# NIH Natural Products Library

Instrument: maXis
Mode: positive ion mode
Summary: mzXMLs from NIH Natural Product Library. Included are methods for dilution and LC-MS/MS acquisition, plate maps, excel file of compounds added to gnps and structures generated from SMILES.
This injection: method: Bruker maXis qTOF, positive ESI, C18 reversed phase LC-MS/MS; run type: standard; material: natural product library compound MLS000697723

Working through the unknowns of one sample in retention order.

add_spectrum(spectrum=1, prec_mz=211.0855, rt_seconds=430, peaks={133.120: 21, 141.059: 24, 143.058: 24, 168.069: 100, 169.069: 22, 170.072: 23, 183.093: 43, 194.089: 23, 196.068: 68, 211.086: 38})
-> Ion C13H11N2O+, likely [M+H]+ of C13H10N2O; structure open.

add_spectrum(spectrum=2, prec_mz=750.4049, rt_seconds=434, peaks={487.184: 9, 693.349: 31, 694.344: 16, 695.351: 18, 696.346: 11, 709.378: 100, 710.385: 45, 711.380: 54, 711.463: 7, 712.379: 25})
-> Precursor loses C4H8 to 694.344. Candidate ion formulas, none certain: C39H60NO13+ (score 0.10, explains 96%). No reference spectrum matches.

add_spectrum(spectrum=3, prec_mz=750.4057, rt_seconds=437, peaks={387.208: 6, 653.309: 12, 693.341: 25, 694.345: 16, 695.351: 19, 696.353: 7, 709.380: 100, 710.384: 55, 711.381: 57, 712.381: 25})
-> Precursor loses C4H8 to 694.345. Candidate ion formulas, none certain: C39H60NO13+ (score 0.16, explains 87%). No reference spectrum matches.

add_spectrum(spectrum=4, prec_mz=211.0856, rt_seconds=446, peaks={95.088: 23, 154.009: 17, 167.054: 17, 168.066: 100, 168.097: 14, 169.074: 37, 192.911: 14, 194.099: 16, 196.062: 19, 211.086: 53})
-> Ion C13H11N2O+, likely [M+H]+ of C13H10N2O; structure open. Some main peaks are unassigned, so the spectrum may be mixed.

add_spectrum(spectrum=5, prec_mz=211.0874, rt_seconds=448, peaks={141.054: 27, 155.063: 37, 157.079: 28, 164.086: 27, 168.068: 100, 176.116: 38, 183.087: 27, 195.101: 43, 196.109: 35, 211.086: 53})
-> Ion C13H11N2O+, likely [M+H]+ of C13H10N2O; structure open. Some main peaks are unassigned, so the spectrum may be mixed.

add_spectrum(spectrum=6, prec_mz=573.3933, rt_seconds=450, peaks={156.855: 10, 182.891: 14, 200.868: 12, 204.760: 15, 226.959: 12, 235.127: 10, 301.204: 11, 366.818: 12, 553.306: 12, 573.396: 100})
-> No confident formula. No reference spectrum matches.

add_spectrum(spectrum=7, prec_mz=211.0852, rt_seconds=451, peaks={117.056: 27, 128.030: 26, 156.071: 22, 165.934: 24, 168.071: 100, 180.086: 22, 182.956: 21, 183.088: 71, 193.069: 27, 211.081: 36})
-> Tentative composition C13H11N2O+. Some main peaks are unassigned, so the spectrum may be mixed.

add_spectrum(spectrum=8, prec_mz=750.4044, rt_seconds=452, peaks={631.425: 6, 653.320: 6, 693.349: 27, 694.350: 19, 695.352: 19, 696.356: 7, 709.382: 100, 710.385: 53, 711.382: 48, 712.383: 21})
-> Precursor loses C4H8 to 694.350. Candidate ion formulas, none certain: C39H60NO13+ (score 0.20, explains 93%). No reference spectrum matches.
